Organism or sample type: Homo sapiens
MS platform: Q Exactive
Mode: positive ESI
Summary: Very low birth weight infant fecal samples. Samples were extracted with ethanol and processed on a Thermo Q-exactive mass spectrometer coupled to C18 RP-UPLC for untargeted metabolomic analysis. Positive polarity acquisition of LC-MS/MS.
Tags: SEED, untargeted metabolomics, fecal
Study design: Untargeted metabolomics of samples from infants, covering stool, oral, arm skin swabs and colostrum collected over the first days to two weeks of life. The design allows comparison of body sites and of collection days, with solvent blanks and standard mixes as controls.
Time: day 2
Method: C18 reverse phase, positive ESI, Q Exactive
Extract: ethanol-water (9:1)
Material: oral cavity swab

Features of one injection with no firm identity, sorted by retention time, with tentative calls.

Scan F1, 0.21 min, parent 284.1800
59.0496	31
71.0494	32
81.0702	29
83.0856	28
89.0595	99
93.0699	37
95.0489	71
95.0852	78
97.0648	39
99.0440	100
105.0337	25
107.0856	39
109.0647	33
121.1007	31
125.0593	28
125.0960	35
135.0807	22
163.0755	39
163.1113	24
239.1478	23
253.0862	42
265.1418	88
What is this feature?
Small ions: 107.0856 C8H11+, 95.0852 C7H11+, 93.0699 C7H9+, 89.0595 C4H9O2+, 83.0856 C6H11+, 81.0702 C6H9+, 59.0496 C3H7O+. Often a marker: 89.0595 (polyethylene glycol unit); isomers are possible.

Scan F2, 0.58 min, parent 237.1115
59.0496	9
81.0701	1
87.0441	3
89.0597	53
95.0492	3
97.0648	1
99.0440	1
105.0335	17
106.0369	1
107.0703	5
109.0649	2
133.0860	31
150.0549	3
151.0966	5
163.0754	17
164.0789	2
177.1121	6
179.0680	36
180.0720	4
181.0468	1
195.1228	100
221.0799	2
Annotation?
Ion formula C13H17O4+; adduct and structure open. This scan alone may not settle the call. Some main peaks are unassigned, so the spectrum may be mixed.

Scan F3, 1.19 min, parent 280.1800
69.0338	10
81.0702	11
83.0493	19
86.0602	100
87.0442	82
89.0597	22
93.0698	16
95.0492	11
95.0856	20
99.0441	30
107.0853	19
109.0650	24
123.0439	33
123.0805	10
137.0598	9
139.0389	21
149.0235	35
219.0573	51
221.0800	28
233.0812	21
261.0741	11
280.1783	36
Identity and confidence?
Small ions: 107.0853 C8H11+, 95.0856 C7H11+, 93.0698 C7H9+, 89.0597 C4H9O2+, 87.0442 C4H7O2+, 86.0602 C4H8NO+, 81.0702 C6H9+. Often a marker: 89.0597 (polyethylene glycol unit); isomers are possible.
